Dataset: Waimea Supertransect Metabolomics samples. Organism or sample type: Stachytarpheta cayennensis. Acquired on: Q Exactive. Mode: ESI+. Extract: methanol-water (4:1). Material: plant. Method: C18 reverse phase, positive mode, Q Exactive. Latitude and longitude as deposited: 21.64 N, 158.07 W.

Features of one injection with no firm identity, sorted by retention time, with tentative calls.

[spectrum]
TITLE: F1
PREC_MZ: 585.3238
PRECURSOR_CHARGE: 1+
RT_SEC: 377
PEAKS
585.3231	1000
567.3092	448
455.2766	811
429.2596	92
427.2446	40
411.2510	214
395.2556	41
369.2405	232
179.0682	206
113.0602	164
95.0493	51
Fragments with one fitting formula: 113.0602 C6H9O2+, 95.0493 C6H7O+. No formula scored well. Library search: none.

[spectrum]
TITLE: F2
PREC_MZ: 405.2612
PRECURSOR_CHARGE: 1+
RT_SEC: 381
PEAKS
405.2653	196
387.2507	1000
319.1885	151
Likely formula C22H38O5 ([M+Na]+, ion C22H38NaO5+).
Annotated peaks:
  m/z 319.1885 C17H28NaO4+
  m/z 387.2507 C22H36NaO4+
  m/z 405.2653 C22H38NaO5+ (precursor)
Structure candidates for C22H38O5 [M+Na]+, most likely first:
  misoprostol, CCCCC(C)(O)CC=CC1C(O)CC(=O)C1CCCCCCC(=O)OC: 0.36
  15(R)-15-methyl Prostaglandin F2-alpha methyl ester, CCCCCC(C)(O)C=CC1C(O)CC(O)C1CC=CCCCC(=O)OC: 0.04
  other: 0.60

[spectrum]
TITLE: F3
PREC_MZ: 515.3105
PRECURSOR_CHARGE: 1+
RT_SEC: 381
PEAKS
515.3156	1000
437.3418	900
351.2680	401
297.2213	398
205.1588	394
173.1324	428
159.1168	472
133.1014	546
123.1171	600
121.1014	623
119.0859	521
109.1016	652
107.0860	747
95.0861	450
Fragments with one fitting formula: 173.1324 C13H17+, 159.1168 C12H15+, 133.1014 C10H13+, 123.1171 C9H15+, 121.1014 C9H13+, 119.0859 C9H11+, 109.1016 C8H13+, 107.0860 C8H11+, 95.0861 C7H11+. No formula scored well. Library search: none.

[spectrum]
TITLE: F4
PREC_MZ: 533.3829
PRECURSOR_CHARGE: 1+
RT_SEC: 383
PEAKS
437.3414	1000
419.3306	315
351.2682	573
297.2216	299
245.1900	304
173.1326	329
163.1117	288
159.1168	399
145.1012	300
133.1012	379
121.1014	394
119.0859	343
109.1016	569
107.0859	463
Tentative composition C32H53O6+.
Annotated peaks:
  m/z 107.0859 C8H11+
  m/z 109.1016 C8H13+
  m/z 119.0859 C9H11+
  m/z 121.1014 C9H13+
  m/z 133.1012 C10H13+
  m/z 145.1012 C11H13+
  m/z 159.1168 C12H15+
  m/z 163.1117 C11H15O+
  m/z 173.1326 C13H17+
  m/z 245.1900 C17H25O+
  m/z 297.2216 C21H29O+
  m/z 419.3306 C30H43O+
  m/z 437.3414 C30H45O2+
Structure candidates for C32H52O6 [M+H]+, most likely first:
  CC(=O)OC(C1CC(C)C2C(O1)C(O)C1(C)C3CCC4C(C)(C)C(O)CCC45CC35CCC21C)C(C)(C)O: 0.14
  other: 0.86

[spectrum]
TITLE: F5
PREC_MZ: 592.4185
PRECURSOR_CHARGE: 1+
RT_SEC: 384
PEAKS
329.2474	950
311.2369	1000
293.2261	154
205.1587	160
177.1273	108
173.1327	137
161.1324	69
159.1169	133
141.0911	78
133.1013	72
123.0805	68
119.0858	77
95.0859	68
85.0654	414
Likely formula C34H54O7 ([M+NH4]+, ion C34H58NO7+).
Annotated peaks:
  m/z 85.0654 C5H9O+
  m/z 95.0859 C7H11+
  m/z 119.0858 C9H11+
  m/z 123.0805 C8H11O+
  m/z 133.1013 C10H13+
  m/z 141.0911 C8H13O2+
  m/z 159.1169 C12H15+
  m/z 161.1324 C12H17+
  m/z 173.1327 C13H17+
  m/z 177.1273 C12H17O+
  m/z 205.1587 C14H21O+
  m/z 293.2261 C22H29+
  m/z 311.2369 C22H31O+
  m/z 329.2474 C22H33O2+

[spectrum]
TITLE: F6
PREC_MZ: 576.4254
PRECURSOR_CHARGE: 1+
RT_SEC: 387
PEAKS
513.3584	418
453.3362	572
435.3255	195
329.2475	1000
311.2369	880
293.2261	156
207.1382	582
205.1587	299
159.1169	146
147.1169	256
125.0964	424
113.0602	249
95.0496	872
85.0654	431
Likely formula C34H54O6 ([M+NH4]+, ion C34H58NO6+).
Annotated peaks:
  m/z 85.0654 C5H9O+
  m/z 95.0496 C6H7O+
  m/z 113.0602 C6H9O2+
  m/z 125.0964 C8H13O+
  m/z 147.1169 C11H15+
  m/z 159.1169 C12H15+
  m/z 205.1587 C14H21O+
  m/z 207.1382 C13H19O2+
  m/z 293.2261 C22H29+
  m/z 311.2369 C22H31O+
  m/z 329.2475 C22H33O2+
  m/z 513.3584 C32H49O5+

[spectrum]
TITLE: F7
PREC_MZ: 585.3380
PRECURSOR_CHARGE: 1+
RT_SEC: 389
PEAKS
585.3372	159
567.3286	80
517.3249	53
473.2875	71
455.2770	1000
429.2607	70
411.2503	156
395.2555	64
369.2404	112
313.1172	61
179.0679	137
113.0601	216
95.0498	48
Tentative composition C32H50NaO8+.
Annotated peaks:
  m/z 95.0498 C6H7O+
  m/z 113.0601 C6H9O2+
  m/z 179.0679 C8H12NaO3+
  m/z 369.2404 C22H34NaO3+
  m/z 395.2555 C24H36NaO3+
  m/z 411.2503 C24H36NaO4+
  m/z 429.2607 C24H38NaO5+
  m/z 455.2770 C26H40NaO5+
  m/z 473.2875 C26H42NaO6+
  m/z 567.3286 C32H48NaO7+
  m/z 585.3372 C32H50NaO8+ (precursor)

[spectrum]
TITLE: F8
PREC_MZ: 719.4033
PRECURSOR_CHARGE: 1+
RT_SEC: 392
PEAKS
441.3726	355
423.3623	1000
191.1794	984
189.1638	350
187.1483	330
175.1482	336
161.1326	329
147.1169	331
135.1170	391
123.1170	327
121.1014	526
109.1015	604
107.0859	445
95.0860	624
Tentative composition C36H63O12S+.
Annotated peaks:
  m/z 95.0860 C7H11+
  m/z 107.0859 C8H11+
  m/z 109.1015 C8H13+
  m/z 121.1014 C9H13+
  m/z 123.1170 C9H15+
  m/z 135.1170 C10H15+
  m/z 147.1169 C11H15+
  m/z 161.1326 C12H17+
  m/z 175.1482 C13H19+
  m/z 187.1483 C14H19+
  m/z 189.1638 C14H21+
  m/z 191.1794 C14H23+
  m/z 423.3623 C30H47O+
  m/z 441.3726 C30H49O2+

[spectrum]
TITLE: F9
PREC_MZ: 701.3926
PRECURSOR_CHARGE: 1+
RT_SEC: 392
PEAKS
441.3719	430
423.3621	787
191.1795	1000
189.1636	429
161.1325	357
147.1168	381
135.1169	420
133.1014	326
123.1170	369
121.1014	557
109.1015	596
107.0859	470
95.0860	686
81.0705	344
Fragments with one fitting formula: 161.1325 C12H17+, 147.1168 C11H15+, 135.1169 C10H15+, 133.1014 C10H13+, 123.1170 C9H15+, 121.1014 C9H13+, 109.1015 C8H13+, 107.0859 C8H11+, 95.0860 C7H11+, 81.0705 C6H9+. Formula candidates: C36H61O11S+ (score 0.19, explains 100%); C39H57O11+ (score 0.14, explains 100%). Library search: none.

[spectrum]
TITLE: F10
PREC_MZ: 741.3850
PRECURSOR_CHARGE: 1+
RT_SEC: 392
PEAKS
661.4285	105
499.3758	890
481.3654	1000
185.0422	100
Tentative composition C36H62NaO12S+.
Annotated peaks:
  m/z 481.3654 C30H50NaO3+
  m/z 499.3758 C30H52NaO4+
  m/z 661.4285 C36H62NaO9+

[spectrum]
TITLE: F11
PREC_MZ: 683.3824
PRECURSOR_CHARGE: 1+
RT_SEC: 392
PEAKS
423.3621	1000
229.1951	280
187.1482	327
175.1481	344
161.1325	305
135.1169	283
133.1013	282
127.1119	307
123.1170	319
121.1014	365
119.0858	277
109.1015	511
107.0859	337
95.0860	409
Fragments with one fitting formula: 161.1325 C12H17+, 135.1169 C10H15+, 133.1013 C10H13+, 127.1119 C8H15O+, 123.1170 C9H15+, 121.1014 C9H13+, 119.0858 C9H11+, 109.1015 C8H13+, 107.0859 C8H11+, 95.0860 C7H11+. Formula candidates: C32H59O15+ (score 0.24, explains 100%). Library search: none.

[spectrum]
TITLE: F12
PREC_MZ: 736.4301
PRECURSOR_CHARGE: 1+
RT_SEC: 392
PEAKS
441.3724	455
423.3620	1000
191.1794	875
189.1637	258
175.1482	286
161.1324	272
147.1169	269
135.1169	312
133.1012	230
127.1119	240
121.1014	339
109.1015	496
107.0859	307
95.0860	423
Tentative composition C36H66NO12S+.
Annotated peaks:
  m/z 95.0860 C7H11+
  m/z 107.0859 C8H11+
  m/z 109.1015 C8H13+
  m/z 121.1014 C9H13+
  m/z 127.1119 C8H15O+
  m/z 133.1012 C10H13+
  m/z 135.1169 C10H15+
  m/z 147.1169 C11H15+
  m/z 161.1324 C12H17+
  m/z 175.1482 C13H19+
  m/z 189.1637 C14H21+
  m/z 191.1794 C14H23+
  m/z 441.3724 C30H49O2+

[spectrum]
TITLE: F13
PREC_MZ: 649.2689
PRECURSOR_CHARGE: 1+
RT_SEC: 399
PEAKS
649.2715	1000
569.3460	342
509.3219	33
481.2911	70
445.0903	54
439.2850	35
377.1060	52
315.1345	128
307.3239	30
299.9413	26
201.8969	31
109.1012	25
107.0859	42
Fragments with one fitting formula: 109.1012 C8H13+, 107.0859 C8H11+. No formula scored well. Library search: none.

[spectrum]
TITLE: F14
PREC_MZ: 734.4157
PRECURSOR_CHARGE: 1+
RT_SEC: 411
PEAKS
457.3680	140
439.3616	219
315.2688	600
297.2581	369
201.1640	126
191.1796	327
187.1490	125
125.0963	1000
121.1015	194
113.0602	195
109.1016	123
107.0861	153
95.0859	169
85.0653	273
Fragments with one fitting formula: 125.0963 C8H13O+, 121.1015 C9H13+, 113.0602 C6H9O2+, 109.1016 C8H13+, 107.0861 C8H11+, 95.0859 C7H11+, 85.0653 C5H9O+. No formula scored well. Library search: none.

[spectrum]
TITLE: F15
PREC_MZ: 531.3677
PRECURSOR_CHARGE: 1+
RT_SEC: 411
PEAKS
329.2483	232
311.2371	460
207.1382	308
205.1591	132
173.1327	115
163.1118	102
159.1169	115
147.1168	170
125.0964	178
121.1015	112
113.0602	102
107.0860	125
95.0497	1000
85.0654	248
Tentative composition C32H51O6+.
Annotated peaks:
  m/z 85.0654 C5H9O+
  m/z 95.0497 C6H7O+
  m/z 107.0860 C8H11+
  m/z 113.0602 C6H9O2+
  m/z 121.1015 C9H13+
  m/z 125.0964 C8H13O+
  m/z 147.1168 C11H15+
  m/z 159.1169 C12H15+
  m/z 163.1118 C11H15O+
  m/z 173.1327 C13H17+
  m/z 205.1591 C14H21O+
  m/z 207.1382 C13H19O2+
  m/z 311.2371 C22H31O+
  m/z 329.2483 C22H33O2+

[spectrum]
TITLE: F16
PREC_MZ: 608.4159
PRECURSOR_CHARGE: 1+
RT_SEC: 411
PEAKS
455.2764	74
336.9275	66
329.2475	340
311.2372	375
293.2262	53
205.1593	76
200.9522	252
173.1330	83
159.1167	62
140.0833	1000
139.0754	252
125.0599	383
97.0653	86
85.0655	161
Tentative composition C34H58NO8+.
Annotated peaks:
  m/z 85.0655 C5H9O+
  m/z 97.0653 C6H9O+
  m/z 125.0599 C7H9O2+
  m/z 139.0754 C8H11O2+
  m/z 159.1167 C12H15+
  m/z 173.1330 C13H17+
  m/z 205.1593 C14H21O+
  m/z 293.2262 C22H29+
  m/z 311.2372 C22H31O+
  m/z 329.2475 C22H33O2+

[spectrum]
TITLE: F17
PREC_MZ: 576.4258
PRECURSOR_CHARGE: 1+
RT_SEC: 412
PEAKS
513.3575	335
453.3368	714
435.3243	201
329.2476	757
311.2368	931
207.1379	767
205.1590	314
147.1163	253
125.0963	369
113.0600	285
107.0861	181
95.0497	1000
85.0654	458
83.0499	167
Likely formula C34H54O6 ([M+NH4]+, ion C34H58NO6+).
Annotated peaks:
  m/z 83.0499 C5H7O+
  m/z 85.0654 C5H9O+
  m/z 95.0497 C6H7O+
  m/z 107.0861 C8H11+
  m/z 113.0600 C6H9O2+
  m/z 125.0963 C8H13O+
  m/z 147.1163 C11H15+
  m/z 205.1590 C14H21O+
  m/z 207.1379 C13H19O2+
  m/z 311.2368 C22H31O+
  m/z 329.2476 C22H33O2+
  m/z 513.3575 C32H49O5+

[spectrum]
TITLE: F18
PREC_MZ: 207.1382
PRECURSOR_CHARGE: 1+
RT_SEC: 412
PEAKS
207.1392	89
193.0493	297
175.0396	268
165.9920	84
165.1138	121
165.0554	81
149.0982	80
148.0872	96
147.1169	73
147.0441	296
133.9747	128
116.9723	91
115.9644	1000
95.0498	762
Tentative composition C13H19O2+. Much of the strong signal is not assigned to this ion.

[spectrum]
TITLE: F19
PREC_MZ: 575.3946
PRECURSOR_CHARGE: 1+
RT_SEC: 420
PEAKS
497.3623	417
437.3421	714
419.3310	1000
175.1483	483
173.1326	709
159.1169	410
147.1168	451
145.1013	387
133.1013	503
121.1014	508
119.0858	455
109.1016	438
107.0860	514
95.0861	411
Tentative composition C34H55O7+.
Annotated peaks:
  m/z 95.0861 C7H11+
  m/z 107.0860 C8H11+
  m/z 109.1016 C8H13+
  m/z 119.0858 C9H11+
  m/z 121.1014 C9H13+
  m/z 133.1013 C10H13+
  m/z 145.1013 C11H13+
  m/z 147.1168 C11H15+
  m/z 159.1169 C12H15+
  m/z 173.1326 C13H17+
  m/z 175.1483 C13H19+
  m/z 437.3421 C30H45O2+
  m/z 497.3623 C32H49O4+
Structure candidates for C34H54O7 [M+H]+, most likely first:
  CC(=O)OC(CC(C)C1=C2CC(OC(C)=O)C3C4(C)CC(O)C(O)C(C)(C)C4CCC3(C)C2(C)CC1)C1OC1(C)C: 0.14
  other: 0.86

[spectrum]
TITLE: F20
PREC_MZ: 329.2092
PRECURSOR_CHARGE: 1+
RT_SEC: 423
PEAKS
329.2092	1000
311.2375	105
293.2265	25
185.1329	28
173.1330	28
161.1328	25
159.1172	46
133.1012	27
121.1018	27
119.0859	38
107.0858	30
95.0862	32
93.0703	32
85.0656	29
Tentative composition C19H30NaO3+.
Annotated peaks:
  m/z 85.0656 C5H9O+
  m/z 93.0703 C7H9+
  m/z 95.0862 C7H11+
  m/z 107.0858 C8H11+
  m/z 119.0859 C9H11+
  m/z 121.1018 C9H13+
  m/z 133.1012 C10H13+
  m/z 159.1172 C12H15+
  m/z 161.1328 C12H17+
  m/z 173.1330 C13H17+
  m/z 185.1329 C14H17+
  m/z 329.2092 C19H30NaO3+ (precursor)

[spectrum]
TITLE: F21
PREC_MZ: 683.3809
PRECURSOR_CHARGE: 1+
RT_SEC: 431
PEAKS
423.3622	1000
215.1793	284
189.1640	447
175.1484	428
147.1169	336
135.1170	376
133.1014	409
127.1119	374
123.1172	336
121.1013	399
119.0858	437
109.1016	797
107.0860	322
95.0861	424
Fragments with one fitting formula: 147.1169 C11H15+, 135.1170 C10H15+, 133.1014 C10H13+, 127.1119 C8H15O+, 123.1172 C9H15+, 121.1013 C9H13+, 119.0858 C9H11+, 109.1016 C8H13+, 107.0860 C8H11+, 95.0861 C7H11+. Formula candidates: C39H55O10+ (score 0.22, explains 100%). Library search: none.

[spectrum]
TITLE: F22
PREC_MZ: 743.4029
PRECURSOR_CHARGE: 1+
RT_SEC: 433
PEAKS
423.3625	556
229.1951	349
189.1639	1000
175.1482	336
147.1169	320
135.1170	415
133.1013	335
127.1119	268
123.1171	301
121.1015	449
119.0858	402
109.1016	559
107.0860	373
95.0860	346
Fragments with one fitting formula: 147.1169 C11H15+, 135.1170 C10H15+, 133.1013 C10H13+, 127.1119 C8H15O+, 123.1171 C9H15+, 121.1015 C9H13+, 119.0858 C9H11+, 109.1016 C8H13+, 107.0860 C8H11+, 95.0860 C7H11+. Formula candidates: C41H59O12+ (score 0.14, explains 100%). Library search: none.

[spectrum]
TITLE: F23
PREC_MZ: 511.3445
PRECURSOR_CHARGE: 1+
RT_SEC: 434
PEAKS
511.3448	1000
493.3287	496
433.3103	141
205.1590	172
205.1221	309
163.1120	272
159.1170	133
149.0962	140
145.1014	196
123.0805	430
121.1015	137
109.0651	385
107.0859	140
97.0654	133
Ion formula C32H47O5+; adduct and structure open.
Annotated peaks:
  m/z 97.0654 C6H9O+
  m/z 107.0859 C8H11+
  m/z 109.0651 C7H9O+
  m/z 121.1015 C9H13+
  m/z 123.0805 C8H11O+
  m/z 145.1014 C11H13+
  m/z 149.0962 C10H13O+
  m/z 159.1170 C12H15+
  m/z 163.1120 C11H15O+
  m/z 205.1221 C13H17O2+
  m/z 205.1590 C14H21O+
  m/z 433.3103 C30H41O2+
  m/z 511.3448 C32H47O5+ (precursor)

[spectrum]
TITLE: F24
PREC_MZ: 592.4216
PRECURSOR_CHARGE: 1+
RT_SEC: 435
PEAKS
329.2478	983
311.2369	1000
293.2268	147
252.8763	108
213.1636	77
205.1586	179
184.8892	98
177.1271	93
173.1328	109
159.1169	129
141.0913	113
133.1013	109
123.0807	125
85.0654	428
Likely formula C34H54O7 ([M+NH4]+, ion C34H58NO7+).
Annotated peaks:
  m/z 85.0654 C5H9O+
  m/z 123.0807 C8H11O+
  m/z 133.1013 C10H13+
  m/z 141.0913 C8H13O2+
  m/z 159.1169 C12H15+
  m/z 173.1328 C13H17+
  m/z 177.1271 C12H17O+
  m/z 205.1586 C14H21O+
  m/z 213.1636 C16H21+
  m/z 293.2268 C22H29+
  m/z 311.2369 C22H31O+
  m/z 329.2478 C22H33O2+

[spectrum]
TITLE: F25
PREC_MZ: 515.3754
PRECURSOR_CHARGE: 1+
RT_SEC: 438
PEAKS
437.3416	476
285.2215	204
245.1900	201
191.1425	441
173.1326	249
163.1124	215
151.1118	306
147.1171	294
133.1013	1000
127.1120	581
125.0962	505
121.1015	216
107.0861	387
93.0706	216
Likely formula C32H50O5 ([M+H]+, ion C32H51O5+).
Annotated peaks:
  m/z 93.0706 C7H9+
  m/z 107.0861 C8H11+
  m/z 121.1015 C9H13+
  m/z 125.0962 C8H13O+
  m/z 127.1120 C8H15O+
  m/z 133.1013 C10H13+
  m/z 147.1171 C11H15+
  m/z 151.1118 C10H15O+
  m/z 163.1124 C11H15O+
  m/z 173.1326 C13H17+
  m/z 191.1425 C13H19O+
  m/z 245.1900 C17H25O+
  m/z 285.2215 C20H29O+
  m/z 437.3416 C30H45O2+

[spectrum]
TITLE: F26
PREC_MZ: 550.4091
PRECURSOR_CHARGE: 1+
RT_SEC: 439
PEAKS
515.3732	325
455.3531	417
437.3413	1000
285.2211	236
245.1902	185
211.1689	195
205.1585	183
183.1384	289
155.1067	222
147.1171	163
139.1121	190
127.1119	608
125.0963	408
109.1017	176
Tentative composition C32H56NO6+.
Annotated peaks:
  m/z 109.1017 C8H13+
  m/z 125.0963 C8H13O+
  m/z 127.1119 C8H15O+
  m/z 139.1121 C9H15O+
  m/z 147.1171 C11H15+
  m/z 155.1067 C9H15O2+
  m/z 183.1384 C11H19O2+
  m/z 205.1585 C14H21O+
  m/z 211.1689 C13H23O2+
  m/z 245.1902 C17H25O+
  m/z 285.2211 C20H29O+
  m/z 437.3413 C30H45O2+
  m/z 455.3531 C30H47O3+
  m/z 515.3732 C32H51O5+
Structure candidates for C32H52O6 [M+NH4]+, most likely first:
  alisol A 24-acetate, CC(=O)OC(C(O)CC(C)C1=C2CC(O)C3C4(C)CCC(=O)C(C)(C)C4CCC3(C)C2(C)CC1)C(C)(C)O: 0.14
  other: 0.86

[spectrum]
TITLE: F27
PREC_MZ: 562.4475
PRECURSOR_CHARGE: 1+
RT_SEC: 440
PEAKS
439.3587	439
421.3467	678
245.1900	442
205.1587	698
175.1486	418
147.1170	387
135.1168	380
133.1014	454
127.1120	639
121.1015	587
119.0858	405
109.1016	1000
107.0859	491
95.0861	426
Likely formula C34H56O5 ([M+NH4]+, ion C34H60NO5+).
Annotated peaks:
  m/z 95.0861 C7H11+
  m/z 107.0859 C8H11+
  m/z 109.1016 C8H13+
  m/z 119.0858 C9H11+
  m/z 121.1015 C9H13+
  m/z 127.1120 C8H15O+
  m/z 133.1014 C10H13+
  m/z 135.1168 C10H15+
  m/z 147.1170 C11H15+
  m/z 175.1486 C13H19+
  m/z 205.1587 C14H21O+
  m/z 245.1900 C17H25O+

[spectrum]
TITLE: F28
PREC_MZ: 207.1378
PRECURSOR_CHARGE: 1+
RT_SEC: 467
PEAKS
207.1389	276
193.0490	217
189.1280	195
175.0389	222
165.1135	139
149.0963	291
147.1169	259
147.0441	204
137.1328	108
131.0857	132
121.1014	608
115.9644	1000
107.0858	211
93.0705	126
Ion formula C13H19O2+; adduct and structure open.
Annotated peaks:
  m/z 93.0705 C7H9+
  m/z 107.0858 C8H11+
  m/z 121.1014 C9H13+
  m/z 131.0857 C10H11+
  m/z 137.1328 C10H17+
  m/z 147.1169 C11H15+
  m/z 149.0963 C10H13O+
  m/z 189.1280 C13H17O+
  m/z 207.1389 C13H19O2+ (precursor)
Structure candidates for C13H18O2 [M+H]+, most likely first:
  CC(=O)CC=C1C(C(C)=O)=CCC1(C)C: 0.05
  CC1=CCC2(O1)C(C)=CC(=O)CC2(C)C: 0.04
  4-Oxo-b-ionone, CC(=O)C=CC1=C(C)C(=O)CCC1(C)C: 0.04
  other: 0.87

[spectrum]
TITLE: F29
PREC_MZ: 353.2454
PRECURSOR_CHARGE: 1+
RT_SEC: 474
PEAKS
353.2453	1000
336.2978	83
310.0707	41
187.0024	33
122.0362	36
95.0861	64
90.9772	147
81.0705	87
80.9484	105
Ion formula C22H34NaO2+; adduct and structure open. Another ion of the same compound would help confirm this.
